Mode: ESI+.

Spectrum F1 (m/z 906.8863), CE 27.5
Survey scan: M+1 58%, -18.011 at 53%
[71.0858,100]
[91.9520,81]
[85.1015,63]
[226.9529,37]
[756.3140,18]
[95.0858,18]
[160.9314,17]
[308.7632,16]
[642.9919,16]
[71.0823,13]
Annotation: Fragments with one fitting formula: 95.0858 C7H11+, 85.1015 C6H13+, 71.0858 C5H11+. Retention time: 22.3 min.

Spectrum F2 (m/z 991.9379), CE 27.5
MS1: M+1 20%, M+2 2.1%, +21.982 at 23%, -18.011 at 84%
[91.9534,100]
[694.6708,95] [C44H88NO4+]
[81.0699,90] [C6H9+]
[95.0857,85] [C7H11+]
[691.6561,79]
[577.5078,78] [C36H67NO4+•]
[109.1014,76] [C8H13+]
[718.6691,75] [C46H88NO4+]
[692.6550,74] [C44H86NO4+]
[71.0860,71] [C5H11+]
[605.5444,66] [C34H73N2O6+]
[85.1011,56] [C6H13+]
[83.0856,53] [C6H11+]
[91.9483,53]
Annotation: The ion is C62H123N2O6+. This ion alone may not settle the call. Retention time: 22.3 min.

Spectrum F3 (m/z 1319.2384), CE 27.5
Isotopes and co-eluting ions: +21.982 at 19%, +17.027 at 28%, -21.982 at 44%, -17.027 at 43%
[369.3518,100] [C27H45+]
[91.9516,67]
[147.1173,17] [C11H15+]
[351.3418,11]
[259.2438,11] [C19H31+]
[250.8685,10]
Annotation: Best ion formula, uncertain: C90H160NO4+. This ion alone may not settle the call. Retention time: 22.3 min.

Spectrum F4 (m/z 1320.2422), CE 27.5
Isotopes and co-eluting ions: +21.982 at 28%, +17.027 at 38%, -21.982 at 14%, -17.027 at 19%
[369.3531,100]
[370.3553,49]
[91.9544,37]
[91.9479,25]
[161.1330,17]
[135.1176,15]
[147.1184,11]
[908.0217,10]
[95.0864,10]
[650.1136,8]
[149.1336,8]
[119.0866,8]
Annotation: Fragments with one fitting formula: 161.1330 C12H17+, 149.1336 C11H17+, 147.1184 C11H15+, 135.1176 C10H15+, 119.0866 C9H11+, 95.0864 C7H11+. Retention time: 22.3 min.

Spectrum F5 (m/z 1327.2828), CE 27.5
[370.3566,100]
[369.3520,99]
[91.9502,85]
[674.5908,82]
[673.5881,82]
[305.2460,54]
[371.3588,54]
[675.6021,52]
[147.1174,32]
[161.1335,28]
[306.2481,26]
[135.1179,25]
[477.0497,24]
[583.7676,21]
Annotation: Fragments with one fitting formula: 161.1335 C12H17+, 147.1174 C11H15+, 135.1179 C10H15+. The spectrum may be mixed. Retention time: 22.3 min.

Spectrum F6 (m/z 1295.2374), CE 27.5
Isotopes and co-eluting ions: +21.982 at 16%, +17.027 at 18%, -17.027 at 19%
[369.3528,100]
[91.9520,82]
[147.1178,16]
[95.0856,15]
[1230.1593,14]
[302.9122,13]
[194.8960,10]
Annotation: Fragments with one fitting formula: 147.1178 C11H15+, 95.0856 C7H11+. Retention time: 22.3 min.

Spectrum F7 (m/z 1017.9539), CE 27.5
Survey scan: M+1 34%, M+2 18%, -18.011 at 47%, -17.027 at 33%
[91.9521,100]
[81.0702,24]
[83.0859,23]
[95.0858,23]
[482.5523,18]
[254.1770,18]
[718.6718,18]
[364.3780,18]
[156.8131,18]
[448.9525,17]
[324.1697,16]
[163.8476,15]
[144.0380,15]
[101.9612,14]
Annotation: Best ion formula, uncertain: C64H125N2O6+. This ion alone may not settle the call. Retention time: 22.4 min.

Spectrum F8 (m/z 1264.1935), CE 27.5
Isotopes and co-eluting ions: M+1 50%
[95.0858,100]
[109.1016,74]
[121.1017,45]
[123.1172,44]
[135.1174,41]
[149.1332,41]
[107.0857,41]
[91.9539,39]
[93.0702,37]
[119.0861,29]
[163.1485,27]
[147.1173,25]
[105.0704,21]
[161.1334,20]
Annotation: Fragments with one fitting formula: 163.1485 C12H19+, 161.1334 C12H17+, 149.1332 C11H17+, 147.1173 C11H15+, 135.1174 C10H15+, 123.1172 C9H15+, 121.1017 C9H13+, 119.0861 C9H11+, 109.1016 C8H13+, 107.0857 C8H11+, 105.0704 C8H9+, 95.0858 C7H11+, 93.0702 C7H9+. Retention time: 22.4 min.

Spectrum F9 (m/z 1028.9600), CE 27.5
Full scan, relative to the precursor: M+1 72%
[731.6940,100] [C48H91O4+]
[81.0701,65] [C6H9+]
[95.0859,64] [C7H11+]
[109.1017,55] [C8H13+]
[97.1015,38] [C7H13+]
[91.9535,34]
[123.1172,33] [C9H15+]
[83.0858,29] [C6H11+]
[629.5478,28] [C41H73O4+]
[575.5032,25] [C37H67O4+]
[729.6750,25] [C48H89O4+]
[755.6938,22] [C50H91O4+]
[135.1174,21] [C10H15+]
[85.1014,21] [C6H13+]
Annotation: Ion C66H126NO6+, likely [M+NH4]+ of C66H122O6; structure open. Likely class: Glycerolipids. Retention time: 22.4 min.

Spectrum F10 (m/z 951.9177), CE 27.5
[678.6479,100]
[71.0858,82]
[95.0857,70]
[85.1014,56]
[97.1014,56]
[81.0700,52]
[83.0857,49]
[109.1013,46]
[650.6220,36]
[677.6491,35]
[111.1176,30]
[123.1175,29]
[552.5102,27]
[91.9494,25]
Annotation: The ion is C60H120NO6+. Likely class: Glycerolipids. The selected precursor is its M+1 isotope peak. The spectrum may be mixed. Retention time: 22.4 min.

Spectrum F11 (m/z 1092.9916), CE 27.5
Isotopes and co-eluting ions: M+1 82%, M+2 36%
[91.9489,100]
[797.7350,77] [C53H97O4+]
[81.0702,69] [C6H9+]
[597.4833,61]
[795.7242,58] [C53H95O4+]
[95.0857,52] [C7H11+]
[91.9550,45]
[261.2227,35] [C18H29O+]
[109.1015,34] [C8H13+]
[849.6274,30]
[462.3319,30]
[556.1898,29]
[83.0859,28] [C6H11+]
[901.6104,28]
Annotation: The ion is C71H130NO6+. Likely class: Glycerolipids. Retention time: 22.4 min.

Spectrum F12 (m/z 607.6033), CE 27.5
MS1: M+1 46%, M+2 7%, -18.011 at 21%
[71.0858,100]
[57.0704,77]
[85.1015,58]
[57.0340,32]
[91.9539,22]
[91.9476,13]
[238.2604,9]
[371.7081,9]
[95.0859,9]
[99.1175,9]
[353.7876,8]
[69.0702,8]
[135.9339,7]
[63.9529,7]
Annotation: Formula candidates: C40H79O3+ 0.70. Top candidate: [M+H]+ of C40H78O3. Assuming C40H79O3+: main product ions: 99.1175 C7H15+, 95.0859 C7H11+, 85.1015 C6H13+, 71.0858 C5H11+, 69.0702 C5H9+, 57.0704 C4H9+, 57.0340 C3H5O+. Retention time: 22.4 min.

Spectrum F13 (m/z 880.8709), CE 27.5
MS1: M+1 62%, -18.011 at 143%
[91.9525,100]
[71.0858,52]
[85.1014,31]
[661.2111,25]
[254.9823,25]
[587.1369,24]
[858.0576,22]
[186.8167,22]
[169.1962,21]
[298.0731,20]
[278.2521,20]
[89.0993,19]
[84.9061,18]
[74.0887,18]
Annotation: Fragments with one fitting formula: 169.1962 C12H25+, 85.1014 C6H13+, 71.0858 C5H11+. Retention time: 22.4 min.

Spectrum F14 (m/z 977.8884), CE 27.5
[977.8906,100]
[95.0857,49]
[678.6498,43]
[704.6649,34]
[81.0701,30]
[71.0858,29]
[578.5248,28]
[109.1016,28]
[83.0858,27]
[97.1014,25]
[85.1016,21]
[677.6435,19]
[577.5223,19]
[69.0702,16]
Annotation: Fragments with one fitting formula: 109.1016 C8H13+, 97.1014 C7H13+, 95.0857 C7H11+, 85.1016 C6H13+, 83.0858 C6H11+, 81.0701 C6H9+, 71.0858 C5H11+, 69.0702 C5H9+. The spectrum may be mixed. Retention time: 22.4 min.

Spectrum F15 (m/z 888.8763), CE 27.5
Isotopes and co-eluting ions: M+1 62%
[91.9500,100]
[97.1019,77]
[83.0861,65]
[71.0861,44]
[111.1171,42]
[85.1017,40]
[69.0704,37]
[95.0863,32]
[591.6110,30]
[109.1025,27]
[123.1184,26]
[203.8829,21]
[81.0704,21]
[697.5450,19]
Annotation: Fragments with one fitting formula: 123.1184 C9H15+, 111.1171 C8H15+, 109.1025 C8H13+, 97.1019 C7H13+, 95.0863 C7H11+, 85.1017 C6H13+, 83.0861 C6H11+, 81.0704 C6H9+, 71.0861 C5H11+, 69.0704 C5H9+. Retention time: 22.4 min.

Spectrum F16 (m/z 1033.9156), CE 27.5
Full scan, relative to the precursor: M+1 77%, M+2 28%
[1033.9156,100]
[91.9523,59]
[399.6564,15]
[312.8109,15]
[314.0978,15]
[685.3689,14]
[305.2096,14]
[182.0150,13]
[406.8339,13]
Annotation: Best ion formula, uncertain: C66H122NaO6+. This ion alone may not settle the call. Some main peaks are unassigned, so the spectrum may be mixed. Retention time: 22.4 min.

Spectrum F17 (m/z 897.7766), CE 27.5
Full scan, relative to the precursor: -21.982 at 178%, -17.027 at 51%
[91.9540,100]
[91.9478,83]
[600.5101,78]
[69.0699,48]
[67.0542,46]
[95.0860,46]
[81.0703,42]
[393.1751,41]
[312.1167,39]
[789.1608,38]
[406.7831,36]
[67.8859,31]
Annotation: Best ion formula, uncertain: C57H102NO6+. The selected precursor is its M+1 isotope peak. Retention time: 22.4 min.

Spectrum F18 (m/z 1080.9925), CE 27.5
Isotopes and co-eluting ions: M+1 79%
[783.7273,100] [C52H95O4+]
[599.5057,60] [C39H67O4+]
[81.0702,53] [C6H9+]
[95.0857,34] [C7H11+]
[91.9536,31]
[109.1019,26] [C8H13+]
[184.0742,22] [C9H12O4+•]
[263.2380,20] [C18H31O+]
[97.1015,18] [C7H13+]
[121.1018,17] [C9H13+]
[83.0859,15] [C6H11+]
[123.1176,14] [C9H15+]
[447.4547,12] [C31H59O+]
[137.1324,11] [C10H17+]
Annotation: Best ion formula, uncertain: C70H130NO6+. Retention time: 22.4 min.

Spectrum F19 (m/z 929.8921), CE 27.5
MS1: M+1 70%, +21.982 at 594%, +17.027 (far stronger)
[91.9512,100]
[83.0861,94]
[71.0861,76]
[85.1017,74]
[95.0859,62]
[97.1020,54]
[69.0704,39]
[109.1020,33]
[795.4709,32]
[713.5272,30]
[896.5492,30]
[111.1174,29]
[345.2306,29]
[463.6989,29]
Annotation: Fragments with one fitting formula: 111.1174 C8H15+, 109.1020 C8H13+, 97.1020 C7H13+, 95.0859 C7H11+, 85.1017 C6H13+, 83.0861 C6H11+, 71.0861 C5H11+, 69.0704 C5H9+. Retention time: 22.4 min.

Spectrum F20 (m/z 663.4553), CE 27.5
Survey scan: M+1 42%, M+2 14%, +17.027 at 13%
[495.2683,100] [C30H40O4P+]
[91.9514,93]
[551.3318,42] [C34H48O4P+]
[439.2028,23] [C26H32O4P+]
[57.0704,12] [C4H9+]
[467.0884,9]
[355.3657,8]
[197.8557,8]
[71.0855,8] [C5H11+]
[213.9468,8]
[60.0632,7]
Annotation: Likely Tris(2,4-di-tert-butylphenyl)phosphate, CC(C)(C)c1ccc(OP(=O)(Oc2ccc(C(C)(C)C)cc2C(C)(C)C)Oc2ccc(C(C)(C)C)cc2C(C)(C)C)c(C(C)(C)C)c1 (C42H63O4P, [M+H]+). Retention time: 22.4 min.
Ranked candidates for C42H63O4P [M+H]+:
Tris(2,4-di-tert-butylphenyl)phosphate, CC(C)(C)c1ccc(OP(=O)(Oc2ccc(C(C)(C)C)cc2C(C)(C)C)Oc2ccc(C(C)(C)C)cc2C(C)(C)C)c(C(C)(C)C)c1 75%
tris(3,5-ditert-butylphenyl) phosphate, CC(C)(C)c1cc(OP(=O)(Oc2cc(C(C)(C)C)cc(C(C)(C)C)c2)Oc2cc(C(C)(C)C)cc(C(C)(C)C)c2)cc(C(C)(C)C)c1 4%
none of these 21%

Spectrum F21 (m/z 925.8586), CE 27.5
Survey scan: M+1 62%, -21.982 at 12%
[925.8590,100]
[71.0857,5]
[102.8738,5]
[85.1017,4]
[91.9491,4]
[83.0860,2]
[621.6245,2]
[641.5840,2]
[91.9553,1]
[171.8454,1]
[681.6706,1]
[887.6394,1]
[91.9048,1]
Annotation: Fragments with one fitting formula: 85.1017 C6H13+, 83.0860 C6H11+, 71.0857 C5H11+. Retention time: 22.5 min.

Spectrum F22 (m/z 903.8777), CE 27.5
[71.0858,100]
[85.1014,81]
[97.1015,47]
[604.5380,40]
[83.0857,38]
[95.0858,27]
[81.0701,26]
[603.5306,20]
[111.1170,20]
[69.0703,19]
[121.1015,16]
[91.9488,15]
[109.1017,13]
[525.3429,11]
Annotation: Fragments with one fitting formula: 121.1015 C9H13+, 111.1170 C8H15+, 109.1017 C8H13+, 97.1015 C7H13+, 95.0858 C7H11+, 85.1014 C6H13+, 83.0857 C6H11+, 81.0701 C6H9+, 71.0858 C5H11+, 69.0703 C5H9+. The spectrum may be mixed. Retention time: 22.5 min.

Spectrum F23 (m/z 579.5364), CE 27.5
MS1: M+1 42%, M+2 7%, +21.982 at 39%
[57.0704,100] [C4H9+]
[71.0859,76] [C5H11+]
[95.0859,66] [C7H11+]
[579.5327,57] [precursor]
[85.1015,46] [C6H13+]
[91.9531,42]
[109.1018,40] [C8H13+]
[81.0702,34] [C6H9+]
[97.1017,31] [C7H13+]
[123.1175,29] [C9H15+]
[83.0859,28] [C6H11+]
[69.0703,18] [C5H9+]
[458.8625,17]
[373.8651,16]
Annotation: Ion C37H71O4+, likely [M+H-H2O]+ of C37H72O5; structure open. Likely class: Glycerolipids. Retention time: 22.5 min.

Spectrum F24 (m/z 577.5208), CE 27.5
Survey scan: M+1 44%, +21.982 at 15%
[95.0859,100] [C7H11+]
[91.9529,96]
[57.0704,78] [C4H9+]
[93.0371,74]
[81.0702,69] [C6H9+]
[83.0859,60] [C6H11+]
[97.1014,58] [C7H13+]
[69.0702,57] [C5H9+]
[85.1017,54] [C6H13+]
[121.1015,52] [C9H13+]
[109.1019,49] [C8H13+]
[71.0856,48] [C5H11+]
[123.1172,38] [C9H15+]
[265.2542,27] [C18H33O+]
Annotation: Best ion formula, uncertain: C37H69O4+. Retention time: 22.5 min.

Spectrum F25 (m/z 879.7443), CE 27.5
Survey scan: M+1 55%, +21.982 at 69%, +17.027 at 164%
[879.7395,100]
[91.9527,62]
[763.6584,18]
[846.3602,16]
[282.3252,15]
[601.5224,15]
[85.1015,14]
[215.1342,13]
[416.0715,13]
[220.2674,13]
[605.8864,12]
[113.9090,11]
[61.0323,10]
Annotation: Best ion formula, uncertain: C57H99O6+. This ion alone may not settle the call. Retention time: 22.5 min.

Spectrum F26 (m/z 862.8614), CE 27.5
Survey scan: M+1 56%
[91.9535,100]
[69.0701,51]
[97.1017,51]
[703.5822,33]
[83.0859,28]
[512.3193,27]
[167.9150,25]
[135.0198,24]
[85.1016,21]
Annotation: Fragments with one fitting formula: 97.1017 C7H13+, 85.1016 C6H13+, 83.0859 C6H11+, 69.0701 C5H9+. Retention time: 22.5 min.

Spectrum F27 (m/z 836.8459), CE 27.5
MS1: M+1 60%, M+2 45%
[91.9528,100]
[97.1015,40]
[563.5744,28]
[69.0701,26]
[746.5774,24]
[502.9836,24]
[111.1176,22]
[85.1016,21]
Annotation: Fragments with one fitting formula: 111.1176 C8H15+, 97.1015 C7H13+, 85.1016 C6H13+, 69.0701 C5H9+. Retention time: 22.5 min.

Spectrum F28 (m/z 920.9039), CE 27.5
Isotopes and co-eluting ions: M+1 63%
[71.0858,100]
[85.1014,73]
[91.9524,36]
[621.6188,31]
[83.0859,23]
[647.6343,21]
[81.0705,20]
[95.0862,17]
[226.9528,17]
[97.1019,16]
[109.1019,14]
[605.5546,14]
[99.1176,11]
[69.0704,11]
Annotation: Fragments with one fitting formula: 109.1019 C8H13+, 99.1176 C7H15+, 97.1019 C7H13+, 95.0862 C7H11+, 85.1014 C6H13+, 83.0859 C6H11+, 81.0705 C6H9+, 71.0858 C5H11+, 69.0704 C5H9+. Retention time: 22.5 min.

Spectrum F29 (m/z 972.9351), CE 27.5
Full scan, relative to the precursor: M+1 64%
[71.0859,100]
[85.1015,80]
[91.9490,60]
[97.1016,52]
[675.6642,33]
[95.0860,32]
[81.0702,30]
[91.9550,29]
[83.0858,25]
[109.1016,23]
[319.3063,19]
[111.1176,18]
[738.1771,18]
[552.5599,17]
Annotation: Fragments with one fitting formula: 111.1176 C8H15+, 109.1016 C8H13+, 97.1016 C7H13+, 95.0860 C7H11+, 85.1015 C6H13+, 83.0858 C6H11+, 81.0702 C6H9+, 71.0859 C5H11+. Retention time: 22.5 min.

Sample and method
Organism or sample type: Mus musculus
Mass spectrometer: Thermo Q Exactive Orbitrap
Sample metadata: medium: control diet; treatment: vehicle; material: blood plasma; diet: ctrl; sample source: Plasma
Title: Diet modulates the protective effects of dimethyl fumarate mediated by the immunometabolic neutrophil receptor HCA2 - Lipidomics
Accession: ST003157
